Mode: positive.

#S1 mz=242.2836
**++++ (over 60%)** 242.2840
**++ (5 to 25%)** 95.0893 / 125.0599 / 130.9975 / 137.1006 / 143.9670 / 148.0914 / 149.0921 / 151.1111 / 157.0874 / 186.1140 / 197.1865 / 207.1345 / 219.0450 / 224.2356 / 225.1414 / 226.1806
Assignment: Tentative composition C16H36N+. A better scan would help confirm this. tR 462 s.

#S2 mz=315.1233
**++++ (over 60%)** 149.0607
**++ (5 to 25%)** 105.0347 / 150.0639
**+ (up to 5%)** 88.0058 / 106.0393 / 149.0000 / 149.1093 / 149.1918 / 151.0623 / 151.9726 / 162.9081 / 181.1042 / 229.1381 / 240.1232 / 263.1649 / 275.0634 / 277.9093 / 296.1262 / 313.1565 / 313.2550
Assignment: C18H19O5+; most likely C18H18O5 as [M+H]+. No structure assigned. A better scan would help confirm this. Confidence 0.88. tR 465 s.
Structure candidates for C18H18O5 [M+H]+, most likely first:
  Diethylene glycol dibenzoate, O=C(OCCOCCOC(=O)c1ccccc1)c1ccccc1, p=0.35
  other, p=0.65

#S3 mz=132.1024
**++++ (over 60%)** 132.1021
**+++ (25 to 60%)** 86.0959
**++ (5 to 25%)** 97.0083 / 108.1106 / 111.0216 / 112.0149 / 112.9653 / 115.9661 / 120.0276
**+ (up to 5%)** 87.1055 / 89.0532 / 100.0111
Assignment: Mass differences fit CH2O2 to 86.0959. [M+H]+ of C6H13NO2; a weak lead is Leucine, CC(C)CC(N)C(=O)O or something close to it. tR 465 s.

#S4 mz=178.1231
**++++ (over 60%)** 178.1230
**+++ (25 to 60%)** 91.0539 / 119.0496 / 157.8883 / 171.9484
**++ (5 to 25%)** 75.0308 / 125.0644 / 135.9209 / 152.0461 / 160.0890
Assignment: Mass differences fit C3H9N to 119.0496. Fragment formulas: 119.0496 C8H7O+, 91.0539 C7H7+. Tentative composition C11H16NO+. tR 471 s.

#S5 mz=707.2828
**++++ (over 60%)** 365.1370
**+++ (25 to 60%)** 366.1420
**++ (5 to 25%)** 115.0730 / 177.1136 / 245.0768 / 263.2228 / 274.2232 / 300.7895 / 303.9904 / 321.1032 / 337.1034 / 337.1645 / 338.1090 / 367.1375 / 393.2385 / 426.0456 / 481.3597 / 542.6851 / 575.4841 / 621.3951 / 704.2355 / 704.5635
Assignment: [2M+Na]+ of C20H22O5; best candidate, uncertain: Di(propylene glycol) dibenzoate, CC(COCC(C)OC(=O)c1ccccc1)OC(=O)c1ccccc1. Another ion of the same compound would help confirm this. Confidence 0.51. tR 475 s.

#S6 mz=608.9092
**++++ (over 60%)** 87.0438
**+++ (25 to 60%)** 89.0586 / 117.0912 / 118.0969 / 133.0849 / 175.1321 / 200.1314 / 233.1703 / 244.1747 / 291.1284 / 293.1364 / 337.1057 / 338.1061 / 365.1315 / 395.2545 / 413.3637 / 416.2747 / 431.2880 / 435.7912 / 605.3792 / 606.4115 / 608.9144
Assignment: Low-mass fragments fit 118.0969 C4H12N3O+, 87.0438 C4H7O2+. tR 486 s.

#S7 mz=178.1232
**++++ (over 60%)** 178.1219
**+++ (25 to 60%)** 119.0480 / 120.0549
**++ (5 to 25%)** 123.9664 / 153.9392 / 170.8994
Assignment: Ion formula C11H16NO+; adduct and structure open. A better scan would help confirm this. tR 487 s.

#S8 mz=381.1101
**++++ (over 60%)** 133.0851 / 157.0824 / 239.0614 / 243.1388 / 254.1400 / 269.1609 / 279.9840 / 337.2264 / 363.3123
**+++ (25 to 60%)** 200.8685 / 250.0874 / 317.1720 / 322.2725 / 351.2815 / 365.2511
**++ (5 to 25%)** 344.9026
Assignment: Tentative formulas, best first: C15H20F3N2O4S+ (43% of fragment height). If right, neutral C15H19F3N2O4S, [M+H]+. Assuming C15H20F3N2O4S+: fragment formulas: 254.1400 C13H20NO4+, 243.1388 C13H20FO3+, 157.0824 C9H11F2+. tR 491 s.

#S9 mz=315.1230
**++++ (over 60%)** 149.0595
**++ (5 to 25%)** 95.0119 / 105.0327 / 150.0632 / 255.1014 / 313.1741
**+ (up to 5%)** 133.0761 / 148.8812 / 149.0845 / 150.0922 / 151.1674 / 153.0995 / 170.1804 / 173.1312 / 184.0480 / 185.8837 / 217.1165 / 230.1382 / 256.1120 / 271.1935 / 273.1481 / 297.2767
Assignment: Likely Diethylene glycol dibenzoate, O=C(OCCOCCOC(=O)c1ccccc1)c1ccccc1 (C18H18O5, [M+H]+). A better scan would help confirm this. Confidence 0.87. tR 497 s.
Structure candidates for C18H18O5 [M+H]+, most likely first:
  Diethylene glycol dibenzoate, O=C(OCCOCCOC(=O)c1ccccc1)c1ccccc1, p=0.87
  other, p=0.13

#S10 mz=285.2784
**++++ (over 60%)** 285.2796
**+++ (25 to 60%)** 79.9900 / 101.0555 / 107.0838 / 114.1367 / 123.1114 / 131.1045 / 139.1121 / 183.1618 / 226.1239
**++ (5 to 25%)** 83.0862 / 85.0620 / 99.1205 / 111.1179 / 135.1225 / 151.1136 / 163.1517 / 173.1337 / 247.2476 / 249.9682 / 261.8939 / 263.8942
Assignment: Ion formula C18H37O2+; adduct and structure open. A better scan would help confirm this. Some main peaks are unassigned, so the spectrum may be mixed. tR 498 s.

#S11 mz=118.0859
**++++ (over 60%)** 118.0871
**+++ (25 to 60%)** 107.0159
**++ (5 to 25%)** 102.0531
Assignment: Tentative composition C5H12NO2+. A better scan would help confirm this. tR 501 s.

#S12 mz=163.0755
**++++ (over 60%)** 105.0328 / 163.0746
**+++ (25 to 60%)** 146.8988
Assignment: C10H11O2+; most likely C10H10O2 as [M+H]+. No structure assigned. A better scan would help confirm this. Confidence 0.79. tR 524 s.
Structure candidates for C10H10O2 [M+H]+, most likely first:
  Benzoylacetone, CC(=O)CC(=O)c1ccccc1, p=0.28
  Allyl benzoate, C=CCOC(=O)c1ccccc1, p=0.08
  [6-(2-methoxyethenyl)cyclohexa-2,4-dien-1-ylidene]methanone, COC=CC1C=CC=CC1=C=O, p=0.05
  other, p=0.59

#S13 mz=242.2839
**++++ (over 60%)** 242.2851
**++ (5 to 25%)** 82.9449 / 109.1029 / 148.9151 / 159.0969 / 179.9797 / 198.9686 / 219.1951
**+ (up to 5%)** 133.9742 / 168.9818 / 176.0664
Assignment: Tentative composition C16H36N+. tR 529 s.

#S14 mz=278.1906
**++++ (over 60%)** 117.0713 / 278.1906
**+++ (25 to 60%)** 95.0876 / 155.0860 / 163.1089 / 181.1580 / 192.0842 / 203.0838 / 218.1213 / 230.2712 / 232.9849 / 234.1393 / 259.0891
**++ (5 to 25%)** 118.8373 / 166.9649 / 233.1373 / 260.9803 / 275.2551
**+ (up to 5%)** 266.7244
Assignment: Tentative composition C20H24N+. Some main peaks are unassigned, so the spectrum may be mixed. tR 549 s.

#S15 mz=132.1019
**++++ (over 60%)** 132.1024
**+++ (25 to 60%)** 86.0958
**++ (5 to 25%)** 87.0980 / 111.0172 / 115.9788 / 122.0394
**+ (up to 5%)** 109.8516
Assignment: Mass differences fit CH2O2 to 86.0958. Ion formula C6H14NO2+; adduct and structure open. A better scan would help confirm this. tR 572 s.

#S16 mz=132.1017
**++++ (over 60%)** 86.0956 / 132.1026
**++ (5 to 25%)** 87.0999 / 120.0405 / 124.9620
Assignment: Mass differences fit CH2O2 to 86.0956. C6H14NO2+; most likely C6H13NO2 as [M+H]+. No structure assigned. Class: Carboxylic acids and derivatives. Confidence 0.88. tR 574 s.
Structure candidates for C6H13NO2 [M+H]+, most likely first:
  Leucine, CC(C)CC(N)C(=O)O, p=0.26
  Isoleucine, CCC(C)C(N)C(=O)O, p=0.04
  other, p=0.70

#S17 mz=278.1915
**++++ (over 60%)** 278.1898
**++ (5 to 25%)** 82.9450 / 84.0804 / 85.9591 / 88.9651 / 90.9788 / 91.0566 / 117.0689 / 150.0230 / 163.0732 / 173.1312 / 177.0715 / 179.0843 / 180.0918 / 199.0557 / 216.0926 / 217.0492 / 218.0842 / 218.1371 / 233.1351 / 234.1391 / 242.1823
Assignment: Main product ions: 117.0689 C9H9+, 84.0804 C5H10N+. Tentative composition C20H24N+. tR 587 s.

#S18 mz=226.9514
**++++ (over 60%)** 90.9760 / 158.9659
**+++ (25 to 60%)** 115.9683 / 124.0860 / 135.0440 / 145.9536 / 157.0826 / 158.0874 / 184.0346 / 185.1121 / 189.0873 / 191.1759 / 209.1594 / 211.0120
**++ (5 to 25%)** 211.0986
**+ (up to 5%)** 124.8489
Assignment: Likely inorganic or metal-containing ion. A better scan would help confirm this. Confidence 0.78. tR 588 s.

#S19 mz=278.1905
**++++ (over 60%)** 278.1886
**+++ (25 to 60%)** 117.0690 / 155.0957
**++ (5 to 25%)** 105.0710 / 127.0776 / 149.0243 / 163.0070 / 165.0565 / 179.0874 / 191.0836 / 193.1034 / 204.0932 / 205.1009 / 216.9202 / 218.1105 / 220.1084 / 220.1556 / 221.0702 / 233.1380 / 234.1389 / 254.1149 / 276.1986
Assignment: Ion formula C20H24N+; adduct and structure open. A better scan would help confirm this. tR 590 s.

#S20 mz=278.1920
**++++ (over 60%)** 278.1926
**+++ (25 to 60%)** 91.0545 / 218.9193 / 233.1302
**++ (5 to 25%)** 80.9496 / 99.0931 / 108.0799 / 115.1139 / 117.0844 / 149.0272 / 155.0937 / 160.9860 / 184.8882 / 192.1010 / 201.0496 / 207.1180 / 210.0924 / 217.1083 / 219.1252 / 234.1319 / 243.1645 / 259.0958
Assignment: Low-mass fragments fit 91.0545 C7H7+. tR 592 s.

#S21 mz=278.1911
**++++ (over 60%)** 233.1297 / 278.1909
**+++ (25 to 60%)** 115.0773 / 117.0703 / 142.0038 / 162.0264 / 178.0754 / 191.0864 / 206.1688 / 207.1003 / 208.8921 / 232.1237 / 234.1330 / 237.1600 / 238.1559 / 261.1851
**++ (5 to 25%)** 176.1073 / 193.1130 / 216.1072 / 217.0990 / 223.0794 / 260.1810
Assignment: Tentative composition C20H24N+. A better scan would help confirm this. Some main peaks are unassigned, so the spectrum may be mixed. tR 595 s.

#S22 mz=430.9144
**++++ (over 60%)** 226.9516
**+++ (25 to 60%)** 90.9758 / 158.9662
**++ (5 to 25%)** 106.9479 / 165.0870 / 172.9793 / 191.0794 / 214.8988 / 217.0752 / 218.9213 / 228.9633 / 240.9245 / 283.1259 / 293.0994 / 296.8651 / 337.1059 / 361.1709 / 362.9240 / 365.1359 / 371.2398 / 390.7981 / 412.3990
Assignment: Likely inorganic or metal-containing ion. A better scan would help confirm this. Confidence 0.60. tR 598 s.

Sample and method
Organism or sample type: Homo sapiens
Instrument: maXis
Preparation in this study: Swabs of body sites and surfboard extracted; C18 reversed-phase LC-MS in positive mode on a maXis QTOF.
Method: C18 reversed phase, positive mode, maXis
Material: skin swab: Ear
Title: Surferbiome Ireland
